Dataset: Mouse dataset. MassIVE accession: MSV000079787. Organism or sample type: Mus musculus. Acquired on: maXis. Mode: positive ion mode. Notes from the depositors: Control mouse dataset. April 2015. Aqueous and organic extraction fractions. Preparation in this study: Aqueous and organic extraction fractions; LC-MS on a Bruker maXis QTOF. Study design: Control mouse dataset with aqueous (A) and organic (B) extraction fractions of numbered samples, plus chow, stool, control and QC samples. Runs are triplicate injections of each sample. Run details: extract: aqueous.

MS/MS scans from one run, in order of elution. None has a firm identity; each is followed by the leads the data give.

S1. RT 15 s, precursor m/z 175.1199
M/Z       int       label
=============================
62.0416   76
93.0460   82        C5H5N2+ (CH10N2O2 lost)
96.0788   83
97.0764   68        C5H9N2+ (CH6N2O2 lost)
98.0614   235       C5H8NO+ (CH7N3O lost)
99.0114   82
99.0451   65
110.0608  63
111.0947  92
112.0871  245       C5H10N3+ (CH5NO2 lost)
116.0709  493       C5H10NO2+ (CH5N3 lost)
120.9581  85
129.1019  72
130.0977  1000      C5H12N3O+ (CH3NO lost)
130.9538  62
131.1009  125
133.0253  69
133.0804  83
139.8689  110
140.1091  77
141.0601  80
157.1046  103
158.0936  199       C6H12N3O2+ (NH3 lost)
162.8970  66
163.9911  76
164.9789  61
169.0969  77
175.1174  362       precursor
[M+H]+ of C6H14N4O2; best candidate, uncertain: Arginine, NC(N)=NCCCC(N)C(=O)O. Confidence 0.58.
Ranked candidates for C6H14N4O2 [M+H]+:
- Arginine, NC(N)=NCCCC(N)C(=O)O: 58%
- 3-amino-5-(diaminomethylideneamino)pentanoic acid, N=C(N)NCCC(N)CC(=O)O: 4%
- none of these: 38%

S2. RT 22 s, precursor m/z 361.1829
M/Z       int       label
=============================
110.0713  114       C5H8N3+
112.0862  93        C5H10N3+
115.0878  197       C5H11N2O+
116.0719  186       C5H10NO2+
129.0645  104
129.1018  253
130.0880  120
136.0633  1000
137.0495  117
137.0654  125
147.0448  134       C9H7O2+
147.1149  160
157.1328  133       C8H17N2O+
158.0923  561       C6H12N3O2+
165.0542  214       C9H9O3+ (C4H16N6O3 lost)
169.0618  92        C7H9N2O3+ (C6H16N4O3 lost)
172.1085  117       C7H14N3O2+ (C6H11N3O4 lost)
173.0929  179       C7H13N2O3+ (C6H12N4O3 lost)
175.1184  593       C6H15N4O2+ (C7H10N2O4 lost)
182.0809  246       C9H12NO3+ (C4H13N5O3 lost)
185.1617  100
187.1093  194       C8H15N2O3+ (C5H10N4O3 lost)
187.1432  270       C9H19N2O2+ (C4H6N4O4 lost)
215.1130  312       C8H15N4O3+ (C5H10N2O3 lost)
260.1962  97
343.1708  157       C13H23N6O5+ (H2O lost)
359.2403  231
361.1813  313       precursor
C13H25N6O6+; most likely C13H24N6O6 as [M+H]+. No structure assigned. Confidence 0.86.

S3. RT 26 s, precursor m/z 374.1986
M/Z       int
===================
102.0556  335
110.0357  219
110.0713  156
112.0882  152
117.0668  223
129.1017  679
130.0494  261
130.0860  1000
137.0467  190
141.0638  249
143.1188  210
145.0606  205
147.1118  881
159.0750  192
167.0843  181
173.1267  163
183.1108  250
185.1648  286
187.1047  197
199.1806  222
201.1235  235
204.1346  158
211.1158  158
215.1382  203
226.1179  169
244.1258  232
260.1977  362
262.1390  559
By mass alone: 147.1118 C6H15N2O2+, 102.0556 C4H8NO2+.
